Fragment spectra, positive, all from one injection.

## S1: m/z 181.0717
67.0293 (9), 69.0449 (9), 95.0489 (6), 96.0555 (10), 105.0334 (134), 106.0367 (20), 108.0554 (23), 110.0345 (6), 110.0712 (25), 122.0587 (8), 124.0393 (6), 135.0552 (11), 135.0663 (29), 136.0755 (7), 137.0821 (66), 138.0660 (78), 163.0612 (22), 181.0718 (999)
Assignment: Neutral losses: H2O to 163.0612, HNCO to 138.0660, CO2 to 137.0821, CH2O2 to 135.0663. Ion formula C7H9N4O2+; adduct and structure open. Likely class: Imidazopyrimidines. Eluted at 0.6 min.

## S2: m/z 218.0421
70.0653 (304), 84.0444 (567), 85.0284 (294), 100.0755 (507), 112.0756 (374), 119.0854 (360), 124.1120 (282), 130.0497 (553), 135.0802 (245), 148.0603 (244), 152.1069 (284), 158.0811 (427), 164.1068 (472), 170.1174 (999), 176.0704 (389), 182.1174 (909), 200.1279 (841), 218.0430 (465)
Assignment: Ion formula probably C9H9NNaO4+. This ion alone may not settle the call. Some main peaks are unassigned, so the spectrum may be mixed. Eluted at 0.6 min.

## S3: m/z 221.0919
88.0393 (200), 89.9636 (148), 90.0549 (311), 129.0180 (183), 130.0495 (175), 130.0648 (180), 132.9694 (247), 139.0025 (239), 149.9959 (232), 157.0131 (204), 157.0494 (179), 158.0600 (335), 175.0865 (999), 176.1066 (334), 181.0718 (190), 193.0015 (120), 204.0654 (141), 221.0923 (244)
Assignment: Neutral losses: NH3 to 204.0654, CH2O2 to 175.0865. Assigned ions: 175.0865 C10H11N2O+, 158.0600 C10H8NO+. Likely formula C11H12N2O3 ([M+H]+, ion C11H13N2O3+). Eluted at 0.6 min.

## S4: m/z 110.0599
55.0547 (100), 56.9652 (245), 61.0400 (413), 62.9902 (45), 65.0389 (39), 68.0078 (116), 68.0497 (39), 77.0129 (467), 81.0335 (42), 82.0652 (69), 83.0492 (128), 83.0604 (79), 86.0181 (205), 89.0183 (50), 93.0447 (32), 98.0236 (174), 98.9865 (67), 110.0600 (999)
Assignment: Neutral losses: HCN to 83.0492, CO to 82.0652. Ion formula probably C6H8NO+. Some main peaks are unassigned, so the spectrum may be mixed. Eluted at 0.6 min.

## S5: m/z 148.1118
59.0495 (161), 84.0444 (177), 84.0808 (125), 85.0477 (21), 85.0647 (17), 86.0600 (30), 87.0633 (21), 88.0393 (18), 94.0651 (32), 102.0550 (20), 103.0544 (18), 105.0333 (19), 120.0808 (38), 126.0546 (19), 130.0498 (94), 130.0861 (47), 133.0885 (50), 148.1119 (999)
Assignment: Neutral losses: C2H4 to 120.0808. Ion formula C10H14N+; adduct and structure open. Possibly formed in the source. Eluted at 0.6 min.

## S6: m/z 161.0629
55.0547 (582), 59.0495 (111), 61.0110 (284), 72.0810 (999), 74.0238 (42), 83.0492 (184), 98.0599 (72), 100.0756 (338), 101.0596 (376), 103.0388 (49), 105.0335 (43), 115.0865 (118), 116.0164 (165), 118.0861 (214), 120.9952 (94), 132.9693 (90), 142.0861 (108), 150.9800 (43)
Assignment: Ion formula C7H13O2S+; adduct and structure open. This ion alone may not settle the call. Some main peaks are unassigned, so the spectrum may be mixed. Eluted at 0.6 min.

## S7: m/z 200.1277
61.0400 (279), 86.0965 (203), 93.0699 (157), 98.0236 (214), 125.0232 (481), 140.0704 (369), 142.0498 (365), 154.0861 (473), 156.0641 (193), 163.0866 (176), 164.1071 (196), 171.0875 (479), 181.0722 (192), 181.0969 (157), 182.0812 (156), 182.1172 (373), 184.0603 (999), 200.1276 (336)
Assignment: Neutral losses: H2O to 182.1172, 2 H2O to 164.1071, C2H6O to 154.0861. Fragment formulas: 182.1172 C10H16NO2+, 154.0861 C8H12NO2+, 142.0498 C6H8NO3+, 140.0704 C7H10NO2+, 98.0236 C4H4NO2+, 86.0965 C5H12N+. Ion formula probably C10H18NO3+. Eluted at 0.6 min.

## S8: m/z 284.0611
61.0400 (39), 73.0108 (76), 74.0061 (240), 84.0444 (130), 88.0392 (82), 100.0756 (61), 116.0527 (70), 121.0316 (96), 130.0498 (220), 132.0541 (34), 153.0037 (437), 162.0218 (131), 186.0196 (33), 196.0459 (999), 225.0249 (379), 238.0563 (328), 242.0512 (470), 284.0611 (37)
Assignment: Neutral losses: C2H2O to 242.0512, CH2O2 to 238.0563. Fragment formulas: 242.0512 C7H16NO4S2+, 238.0563 C8H16NO3S2+, 225.0249 C7H13O4S2+, 196.0459 C6H14NO2S2+, 153.0037 C4H9O2S2+, 74.0061 C2H4NS+. Ion formula probably C9H18NO5S2+. Eluted at 0.7 min.

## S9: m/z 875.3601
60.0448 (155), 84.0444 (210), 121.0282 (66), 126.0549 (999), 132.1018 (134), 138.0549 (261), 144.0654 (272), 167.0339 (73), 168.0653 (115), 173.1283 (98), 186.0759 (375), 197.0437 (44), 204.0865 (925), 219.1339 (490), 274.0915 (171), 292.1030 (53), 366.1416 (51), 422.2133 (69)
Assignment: Peaks explained: 204.0865 C8H14NO5+, 126.0549 C6H8NO2+. Ion formula probably C34H59N4O22+. Eluted at 0.7 min.

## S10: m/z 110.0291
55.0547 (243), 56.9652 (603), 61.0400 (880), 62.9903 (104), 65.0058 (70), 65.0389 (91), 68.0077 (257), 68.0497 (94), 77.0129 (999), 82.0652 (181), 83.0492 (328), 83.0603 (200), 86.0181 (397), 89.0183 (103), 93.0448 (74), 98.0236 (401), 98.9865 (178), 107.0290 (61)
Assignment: No formula scored well. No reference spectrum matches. Eluted at 0.7 min.

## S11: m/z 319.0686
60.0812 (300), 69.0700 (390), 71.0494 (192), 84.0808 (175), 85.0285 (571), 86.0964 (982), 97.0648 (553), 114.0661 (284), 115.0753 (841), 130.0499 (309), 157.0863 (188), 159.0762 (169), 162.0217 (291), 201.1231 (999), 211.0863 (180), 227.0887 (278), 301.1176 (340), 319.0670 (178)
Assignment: Small ions: 115.0753 C6H11O2+, 97.0648 C6H9O+, 86.0964 C5H12N+, 85.0285 C4H5O2+, 69.0700 C5H9+. No formula scored well. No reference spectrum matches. Eluted at 0.7 min.

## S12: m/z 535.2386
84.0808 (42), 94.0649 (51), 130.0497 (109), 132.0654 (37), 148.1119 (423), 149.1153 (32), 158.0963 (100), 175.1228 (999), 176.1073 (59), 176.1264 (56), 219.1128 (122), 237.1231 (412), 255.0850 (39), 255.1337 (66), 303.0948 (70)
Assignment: Small ions: 158.0963 C11H12N+, 148.1119 C10H14N+, 130.0497 C5H8NO3+, 94.0649 C6H8N+. No formula scored well. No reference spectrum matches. Eluted at 0.7 min.

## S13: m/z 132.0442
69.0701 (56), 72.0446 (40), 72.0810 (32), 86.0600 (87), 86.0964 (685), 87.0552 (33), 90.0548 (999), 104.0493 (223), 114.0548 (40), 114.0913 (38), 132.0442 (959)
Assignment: Neutral losses: CO to 104.0493. Ion formula C8H6NO+; adduct and structure open. This ion alone may not settle the call. Eluted at 0.7 min.

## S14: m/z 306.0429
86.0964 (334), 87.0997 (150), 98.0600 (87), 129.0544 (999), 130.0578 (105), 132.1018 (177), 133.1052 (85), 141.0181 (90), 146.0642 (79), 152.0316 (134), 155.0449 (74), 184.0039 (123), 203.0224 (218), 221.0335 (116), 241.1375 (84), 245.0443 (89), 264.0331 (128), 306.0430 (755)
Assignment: Neutral losses: C2H2O to 264.0331. Likely formula C9H17NO5S2 ([M+Na]+, ion C9H17NNaO5S2+). Likely class: Carboxylic acids and derivatives. This ion alone may not settle the call. Eluted at 0.7 min.

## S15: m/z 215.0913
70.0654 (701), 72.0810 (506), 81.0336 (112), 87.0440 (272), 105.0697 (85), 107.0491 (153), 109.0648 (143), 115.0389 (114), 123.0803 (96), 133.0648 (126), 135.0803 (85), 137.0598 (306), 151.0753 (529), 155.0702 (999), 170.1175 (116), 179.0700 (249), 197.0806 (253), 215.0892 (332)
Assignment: Neutral losses: H2O to 197.0806, 2 H2O to 179.0700, C2H4O2 to 155.0702, CH2O2 + H2O to 151.0753. Small ions: 155.0702 C8H11O3+, 137.0598 C8H9O2+, 87.0440 C4H7O2+, 72.0810 C4H10N+, 70.0654 C4H8N+. No formula scored well. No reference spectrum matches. Eluted at 0.7 min.

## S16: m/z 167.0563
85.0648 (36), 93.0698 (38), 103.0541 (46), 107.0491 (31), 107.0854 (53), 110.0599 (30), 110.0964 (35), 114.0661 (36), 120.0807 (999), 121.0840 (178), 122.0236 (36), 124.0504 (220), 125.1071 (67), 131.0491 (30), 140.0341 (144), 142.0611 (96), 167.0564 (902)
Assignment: Neutral losses: HNCO to 124.0504. Likely formula C6H6N4O2 ([M+H]+, ion C6H7N4O2+). Eluted at 0.7 min.

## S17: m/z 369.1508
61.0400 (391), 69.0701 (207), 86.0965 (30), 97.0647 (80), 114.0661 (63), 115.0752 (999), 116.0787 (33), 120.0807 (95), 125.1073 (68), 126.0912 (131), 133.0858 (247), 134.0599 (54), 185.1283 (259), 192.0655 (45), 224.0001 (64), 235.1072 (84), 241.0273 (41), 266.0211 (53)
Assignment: Small ions: 133.0858 C6H13O3+, 126.0912 C7H12NO+, 120.0807 C8H10N+, 115.0752 C6H11O2+, 69.0701 C5H9+. Formula candidates: C14H21N6O6+ (score 0.19, explains 87%). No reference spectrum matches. Eluted at 0.7 min.

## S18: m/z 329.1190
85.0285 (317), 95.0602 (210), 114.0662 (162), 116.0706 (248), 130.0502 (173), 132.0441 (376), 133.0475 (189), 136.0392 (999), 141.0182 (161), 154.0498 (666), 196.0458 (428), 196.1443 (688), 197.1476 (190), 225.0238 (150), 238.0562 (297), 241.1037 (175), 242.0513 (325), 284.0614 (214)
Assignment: Neutral losses: C2H7N to 284.0614, C3H9NO2 to 238.0562. Small ions: 130.0502 C5H8NO3+, 116.0706 C5H10NO2+, 114.0662 C4H8N3O+, 95.0602 C5H7N2+, 85.0285 C4H5O2+. No formula scored well. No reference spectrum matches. Eluted at 0.7 min.

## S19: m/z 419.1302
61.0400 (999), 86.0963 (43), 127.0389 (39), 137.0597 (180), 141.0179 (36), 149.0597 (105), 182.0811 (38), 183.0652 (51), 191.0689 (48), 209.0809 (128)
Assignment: No formula scored well. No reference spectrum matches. Eluted at 0.8 min.

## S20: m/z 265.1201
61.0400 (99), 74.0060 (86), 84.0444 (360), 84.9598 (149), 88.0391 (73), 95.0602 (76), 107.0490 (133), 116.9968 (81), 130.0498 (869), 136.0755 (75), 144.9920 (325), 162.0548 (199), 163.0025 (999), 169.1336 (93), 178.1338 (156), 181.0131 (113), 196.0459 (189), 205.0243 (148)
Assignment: Small ions: 169.1336 C9H17N2O+, 130.0498 C5H8NO3+, 107.0490 C7H7O+, 95.0602 C5H7N2+, 84.0444 C4H6NO+. No formula scored well. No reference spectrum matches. Eluted at 0.8 min.

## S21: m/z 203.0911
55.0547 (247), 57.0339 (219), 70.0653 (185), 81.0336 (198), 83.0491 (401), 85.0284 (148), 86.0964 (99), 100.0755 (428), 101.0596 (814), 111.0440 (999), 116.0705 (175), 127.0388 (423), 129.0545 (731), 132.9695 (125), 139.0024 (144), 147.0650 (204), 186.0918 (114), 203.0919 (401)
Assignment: Neutral losses: C6H10O4 to 57.0339. Small ions: 129.0545 C6H9O3+, 127.0388 C6H7O3+, 111.0440 C6H7O2+, 101.0596 C5H9O2+, 100.0755 C5H10NO+. No formula scored well. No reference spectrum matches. Eluted at 0.8 min.

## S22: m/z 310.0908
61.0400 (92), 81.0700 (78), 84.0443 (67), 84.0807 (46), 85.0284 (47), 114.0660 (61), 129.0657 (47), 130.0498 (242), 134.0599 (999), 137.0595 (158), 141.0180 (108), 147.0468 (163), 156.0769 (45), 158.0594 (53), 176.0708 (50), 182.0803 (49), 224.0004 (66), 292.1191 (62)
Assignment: Neutral losses: C6H8O6 to 134.0599. Assigned ions: 137.0595 C8H9O2+, 134.0599 C8H8NO+, 130.0498 C5H8NO3+. Ion formula probably C14H16NO7+. Eluted at 0.8 min.

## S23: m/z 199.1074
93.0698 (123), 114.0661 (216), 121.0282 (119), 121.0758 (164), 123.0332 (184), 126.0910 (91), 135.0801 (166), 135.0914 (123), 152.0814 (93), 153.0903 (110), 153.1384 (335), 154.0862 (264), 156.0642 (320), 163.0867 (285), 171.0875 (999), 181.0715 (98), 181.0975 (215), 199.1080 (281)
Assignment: Neutral losses: H2O to 181.0975, 2 H2O to 163.0867, CH3NO to 154.0862, CH2O2 + H2O to 135.0914. Main product ions: 163.0867 C9H11N2O+, 154.0862 C8H12NO2+. Likely formula C9H14N2O3 ([M+H]+, ion C9H15N2O3+). Eluted at 0.8 min.

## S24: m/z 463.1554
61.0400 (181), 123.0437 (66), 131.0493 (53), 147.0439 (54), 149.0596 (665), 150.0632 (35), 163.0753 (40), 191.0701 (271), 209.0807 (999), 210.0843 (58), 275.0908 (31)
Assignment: Formula candidates: C18H27N2O12+ (score 0.84, explains 91%). The first would be C18H26N2O12 as [M+H]+. Assuming C18H27N2O12+: assigned ions: 209.0807 C11H13O4+, 191.0701 C11H11O3+, 149.0596 C9H9O2+, 147.0439 C9H7O2+, 131.0493 C9H7O+, 123.0437 C7H7O2+. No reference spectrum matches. Eluted at 0.8 min.

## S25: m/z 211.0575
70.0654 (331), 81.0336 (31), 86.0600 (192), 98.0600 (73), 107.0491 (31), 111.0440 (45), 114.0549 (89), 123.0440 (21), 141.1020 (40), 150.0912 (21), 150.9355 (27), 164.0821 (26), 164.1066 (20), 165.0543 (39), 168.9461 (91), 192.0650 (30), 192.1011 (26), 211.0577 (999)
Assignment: Small ions: 111.0440 C6H7O2+, 81.0336 C5H5O+. Formula candidates: C6H15N2O2S2+ (score 0.14, explains 48%). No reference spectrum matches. Eluted at 0.8 min.

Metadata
Organism or sample type: Homo sapiens
Instrument: Q Exactive
Preparation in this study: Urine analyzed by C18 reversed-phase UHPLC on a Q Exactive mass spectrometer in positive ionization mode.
Sample metadata: method: C18 RP-UHPLC positive mode, Q Exactive; material: urine; clinical group: healthy
Dataset: SEED Grants - - Urine
